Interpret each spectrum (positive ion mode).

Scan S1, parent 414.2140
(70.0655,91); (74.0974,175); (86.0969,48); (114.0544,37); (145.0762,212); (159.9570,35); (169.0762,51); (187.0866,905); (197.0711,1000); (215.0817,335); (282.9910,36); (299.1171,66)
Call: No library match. Formula candidates: C21H28N5O4+ (score 0.60, explains 80%). Top candidate: [M+H]+ of C21H27N5O4. Under C21H28N5O4+: fragments: 215.0817 C12H11N2O2+, 197.0711 C12H9N2O+, 187.0866 C11H11N2O+, 169.0762 C11H9N2+, 145.0762 C9H9N2+, 86.0969 C5H12N+, 74.0974 C4H12N+, 70.0655 C4H8N+. RT 2.7 min.

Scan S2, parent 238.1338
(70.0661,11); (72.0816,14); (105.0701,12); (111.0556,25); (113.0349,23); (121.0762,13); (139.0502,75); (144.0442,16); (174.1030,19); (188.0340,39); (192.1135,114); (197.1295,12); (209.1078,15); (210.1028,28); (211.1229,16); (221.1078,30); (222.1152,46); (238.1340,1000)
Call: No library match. No confident formula. Precursor loses NH3 to 221.1078, HCN to 211.1229, C2H4 to 210.1028. Fragments with one fitting formula: 174.1030 C10H12N3+, 105.0701 C8H9+. RT 2.7 min.

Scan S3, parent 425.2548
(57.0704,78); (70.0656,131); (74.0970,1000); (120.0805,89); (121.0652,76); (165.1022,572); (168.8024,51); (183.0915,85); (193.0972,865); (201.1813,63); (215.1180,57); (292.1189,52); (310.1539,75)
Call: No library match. Formula candidates: C24H33N4O3+ (score 0.76, explains 71%). Top candidate: [M+H]+ of C24H32N4O3. Under C24H33N4O3+: assigned ions: 215.1180 C13H15N2O+, 193.0972 C10H13N2O2+, 183.0915 C12H11N2+, 165.1022 C9H13N2O+, 121.0652 C8H9O+, 120.0805 C8H10N+, 74.0970 C4H12N+, 70.0656 C4H8N+, 57.0704 C4H9+. RT 2.7 min.

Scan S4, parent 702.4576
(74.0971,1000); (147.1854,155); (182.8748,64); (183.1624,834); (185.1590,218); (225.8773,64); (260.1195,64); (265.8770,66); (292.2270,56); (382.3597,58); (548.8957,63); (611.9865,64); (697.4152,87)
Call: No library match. Formula candidates: C40H64NO9+ (score 0.38, explains 52%). Fragments with one fitting formula: 74.0971 C4H12N+. RT 2.8 min.

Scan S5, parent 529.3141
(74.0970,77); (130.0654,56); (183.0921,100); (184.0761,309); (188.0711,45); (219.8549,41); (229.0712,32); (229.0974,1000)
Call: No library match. No confident formula. Fragments with one fitting formula: 130.0654 C9H8N+, 74.0970 C4H12N+. RT 2.8 min.

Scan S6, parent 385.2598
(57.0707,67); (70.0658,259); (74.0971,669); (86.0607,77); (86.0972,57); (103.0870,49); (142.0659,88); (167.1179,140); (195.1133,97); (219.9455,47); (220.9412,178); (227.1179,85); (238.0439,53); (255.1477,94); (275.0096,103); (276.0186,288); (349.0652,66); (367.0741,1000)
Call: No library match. No confident formula. Fragments with one fitting formula: 167.1179 C9H15N2O+, 142.0659 C10H8N+, 86.0607 C4H8NO+, 70.0658 C4H8N+. RT 2.8 min.

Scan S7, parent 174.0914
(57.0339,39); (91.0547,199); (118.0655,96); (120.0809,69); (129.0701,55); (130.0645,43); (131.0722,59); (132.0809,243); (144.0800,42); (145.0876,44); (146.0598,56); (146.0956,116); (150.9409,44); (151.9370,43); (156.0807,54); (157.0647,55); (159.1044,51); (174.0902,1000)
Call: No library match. No confident formula. Precursor loses NH3 to 157.0647, CO to 146.0956, C2H4 to 146.0598, C2H2O to 132.0809. Fragments with one fitting formula: 157.0647 C11H9O+, 156.0807 C11H10N+, 132.0809 C9H10N+, 129.0701 C10H9+, 120.0809 C8H10N+, 118.0655 C8H8N+, 91.0547 C7H7+. RT 2.9 min.

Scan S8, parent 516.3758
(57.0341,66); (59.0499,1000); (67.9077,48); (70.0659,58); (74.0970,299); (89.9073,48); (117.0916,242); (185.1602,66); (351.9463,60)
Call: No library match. No confident formula. Fragments with one fitting formula: 117.0916 C6H13O2+, 74.0970 C4H12N+, 57.0341 C3H5O+. RT 3.0 min.

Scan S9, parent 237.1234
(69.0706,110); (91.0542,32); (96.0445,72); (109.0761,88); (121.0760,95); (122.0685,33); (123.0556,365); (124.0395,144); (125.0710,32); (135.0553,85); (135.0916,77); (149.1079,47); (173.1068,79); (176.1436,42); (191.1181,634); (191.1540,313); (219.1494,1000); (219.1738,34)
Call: Composition C12H17N2O3+; not identified further. RT 3.0 min.

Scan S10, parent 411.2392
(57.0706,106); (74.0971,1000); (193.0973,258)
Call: Tentative composition C23H31N4O3+. Another ion of the same compound would help confirm this. (p = 0.75). RT 3.0 min.
Annotated peaks: 193.0973 C10H13N2O2+ | 74.0971 C4H12N+ | 57.0706 C4H9+

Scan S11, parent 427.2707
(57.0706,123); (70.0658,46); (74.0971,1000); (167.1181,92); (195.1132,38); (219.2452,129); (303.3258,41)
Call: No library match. Formula candidates: C24H35N4O3+ (score 0.41, explains 58%). Fragments with one fitting formula: 167.1181 C9H15N2O+, 74.0971 C4H12N+. RT 3.1 min.

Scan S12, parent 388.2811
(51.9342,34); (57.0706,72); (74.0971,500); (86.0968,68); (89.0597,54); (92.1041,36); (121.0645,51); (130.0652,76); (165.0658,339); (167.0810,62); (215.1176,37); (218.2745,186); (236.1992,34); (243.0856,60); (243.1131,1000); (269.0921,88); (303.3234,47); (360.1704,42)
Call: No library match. No confident formula. Fragments with one fitting formula: 165.0658 C8H9N2O2+, 130.0652 C9H8N+, 89.0597 C4H9O2+, 86.0968 C5H12N+, 74.0971 C4H12N+. RT 3.1 min.

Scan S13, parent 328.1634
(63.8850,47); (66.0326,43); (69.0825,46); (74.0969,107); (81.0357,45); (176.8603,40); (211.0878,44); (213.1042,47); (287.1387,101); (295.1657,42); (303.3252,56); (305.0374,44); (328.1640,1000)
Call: Composition C16H23N3NaO3+; not identified further. Another ion of the same compound would help confirm this. RT 3.1 min.

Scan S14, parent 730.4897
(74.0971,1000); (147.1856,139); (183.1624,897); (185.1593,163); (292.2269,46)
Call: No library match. Formula candidates: C42H68NO9+ (score 0.43, explains 66%). Fragments with one fitting formula: 74.0971 C4H12N+. RT 3.2 min.

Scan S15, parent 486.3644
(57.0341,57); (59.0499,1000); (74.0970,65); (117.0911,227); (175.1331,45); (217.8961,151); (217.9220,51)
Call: Tentative composition C23H52NO9+. (p = 0.57). RT 3.2 min.
Structure candidates for C23H48O9 [M+NH4]+, most likely first: CC(CO)OCC(C)OCC(C)OCC(C)OCC(C)OCC(C)OCC(C)OCCO (in silico) (0.11) | CC(O)COC(C)COC(C)COC(C)COC(C)COC(C)COC(C)COCCO (in silico) (0.03) | other (0.86)
Annotated peaks: 175.1331 C9H19O3+ | 117.0911 C6H13O2+ | 59.0499 C3H7O+ | 57.0341 C3H5O+

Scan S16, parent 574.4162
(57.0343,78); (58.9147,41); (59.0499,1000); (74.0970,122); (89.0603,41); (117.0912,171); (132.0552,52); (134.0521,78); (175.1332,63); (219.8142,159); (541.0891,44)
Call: Ion C27H60NO11+, likely [M+NH4]+ of C27H56O11; structure open. Likely class: Organooxygen compounds. (p = 0.76). RT 3.3 min.
Structure candidates for C27H56O11 [M+NH4]+, most likely first: CC(O)COC(C)COC(C)COC(C)COC(C)COC(C)COC(C)COC(C)COC(CO)CO (in silico) (0.09) | CC(CO)OCC(C)OCC(C)OCC(C)OCC(C)OCC(C)OCC(C)OCCOCCOCCO (in silico) (0.03) | other (0.88)
Annotated peaks: 175.1332 C9H19O3+ | 117.0912 C6H13O2+ | 89.0603 C4H9O2+ | 59.0499 C3H7O+ | 57.0343 C3H5O+

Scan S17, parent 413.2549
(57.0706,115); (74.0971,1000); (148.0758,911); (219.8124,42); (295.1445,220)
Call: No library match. Formula candidates: C23H33N4O3+ (score 0.80, explains 70%). Top candidate: [M+H]+ of C23H32N4O3. Under C23H33N4O3+: fragments: 295.1445 C18H19N2O2+, 148.0758 C9H10NO+, 74.0971 C4H12N+, 57.0706 C4H9+. RT 3.3 min.

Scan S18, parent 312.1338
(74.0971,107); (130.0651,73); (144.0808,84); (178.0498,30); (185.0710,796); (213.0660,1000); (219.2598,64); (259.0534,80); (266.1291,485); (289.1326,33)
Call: [M+H]+ of C17H17N3O3, probably CC(C)C(NC(=O)c1cc2c(cn1)[nH]c1ccccc12)C(=O)O. (p = 0.76). RT 3.3 min.
Structure candidates for C17H17N3O3 [M+H]+, most likely first: CC(C)C(NC(=O)c1cc2c(cn1)[nH]c1ccccc12)C(=O)O (0.76) | other (0.24)
Annotated peaks: 266.1291 C16H16N3O+ loss of CH2O2 | 213.0660 C12H9N2O2+ loss of C5H9NO | 185.0710 C11H9N2O+ loss of C6H9NO2 | 144.0808 C10H10N+ loss of C7H8N2O3 | 130.0651 C9H8N+ loss of C8H10N2O3

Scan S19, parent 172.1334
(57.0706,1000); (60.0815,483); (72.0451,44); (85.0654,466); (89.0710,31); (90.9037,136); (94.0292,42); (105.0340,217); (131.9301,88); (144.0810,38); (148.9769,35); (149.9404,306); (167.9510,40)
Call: Ion C9H18NO2+, likely [M+H]+ of C9H17NO2; structure open. (p = 0.86). RT 3.4 min.
Annotated peaks: 85.0654 C5H9O+ loss of C4H9NO | 72.0451 C3H6NO+ loss of C6H12O | 60.0815 C3H10N+ loss of C6H8O2 | 57.0706 C4H9+ loss of C5H9NO2

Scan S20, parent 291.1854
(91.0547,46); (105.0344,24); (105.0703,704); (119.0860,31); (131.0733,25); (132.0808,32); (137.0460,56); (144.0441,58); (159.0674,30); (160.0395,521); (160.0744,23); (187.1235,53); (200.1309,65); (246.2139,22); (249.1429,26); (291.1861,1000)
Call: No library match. No confident formula. Fragments with one fitting formula: 105.0703 C8H9+, 91.0547 C7H7+. RT 3.4 min.

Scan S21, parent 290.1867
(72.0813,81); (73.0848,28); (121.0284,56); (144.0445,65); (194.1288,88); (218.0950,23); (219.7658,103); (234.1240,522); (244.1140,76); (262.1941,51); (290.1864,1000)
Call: Tentative composition C16H24N3O2+. (p = 0.69). RT 3.5 min.
Annotated peaks: 290.1864 C16H24N3O2+ (precursor) | 234.1240 C12H16N3O2+ loss of C4H8 | 194.1288 C10H16N3O+ loss of C6H8O | 144.0445 C9H6NO+ loss of C7H18N2O | 121.0284 C7H5O2+ loss of C9H19N3 | 72.0813 C4H10N+

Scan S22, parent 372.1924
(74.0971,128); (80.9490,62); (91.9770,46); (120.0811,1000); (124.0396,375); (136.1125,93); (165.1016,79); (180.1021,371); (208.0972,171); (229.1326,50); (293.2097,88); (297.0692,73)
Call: Ion C20H26N3O4+, likely [M+H]+ of C20H25N3O4; structure open. Likely class: Carboxylic acids and derivatives. (p = 0.89). RT 3.5 min.
Structure candidates for C20H25N3O4 [M+H]+, most likely first: CC(C)CC(NC(=O)c1ccco1)C(=O)NC(Cc1ccccc1)C(N)=O (0.48) | other (0.52)
Annotated peaks: 208.0972 C11H14NO3+ loss of C9H12N2O | 180.1021 C10H14NO2+ loss of C10H12N2O2 | 136.1125 C9H14N+ | 124.0396 C6H6NO2+ | 120.0811 C8H10N+ | 74.0971 C4H12N+

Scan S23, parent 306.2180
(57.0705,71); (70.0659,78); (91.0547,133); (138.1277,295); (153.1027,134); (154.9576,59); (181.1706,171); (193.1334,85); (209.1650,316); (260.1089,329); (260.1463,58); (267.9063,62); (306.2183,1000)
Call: Ion C17H28N3O2+, likely [M+H]+ of C17H27N3O2; structure open. (p = 0.80). RT 3.6 min.
Annotated peaks: 306.2183 C17H28N3O2+ (precursor) | 209.1650 C12H21N2O+ loss of C5H7NO | 193.1334 C11H17N2O+ loss of C6H11NO | 181.1706 C11H21N2+ loss of C6H7NO2 | 153.1027 C8H13N2O+ loss of C9H15NO | 138.1277 C9H16N+ loss of C8H12N2O2 | 91.0547 C7H7+ | 70.0659 C4H8N+ | 57.0705 C4H9+

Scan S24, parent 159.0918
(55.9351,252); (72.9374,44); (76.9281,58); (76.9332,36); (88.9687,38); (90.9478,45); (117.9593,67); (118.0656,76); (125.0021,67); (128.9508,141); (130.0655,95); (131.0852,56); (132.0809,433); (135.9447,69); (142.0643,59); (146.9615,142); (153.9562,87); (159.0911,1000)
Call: Composition C10H11N2+; not identified further. RT 3.6 min.

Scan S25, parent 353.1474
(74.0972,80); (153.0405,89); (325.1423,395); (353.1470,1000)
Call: Composition C18H22N2NaO4+; not identified further. Another ion of the same compound would help confirm this. RT 3.6 min.

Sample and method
Sample origin: Bacillus subtilis
This injection: treatment: untreated control
Project: ChemProp2-Xenobiotic Metabolism
Tags: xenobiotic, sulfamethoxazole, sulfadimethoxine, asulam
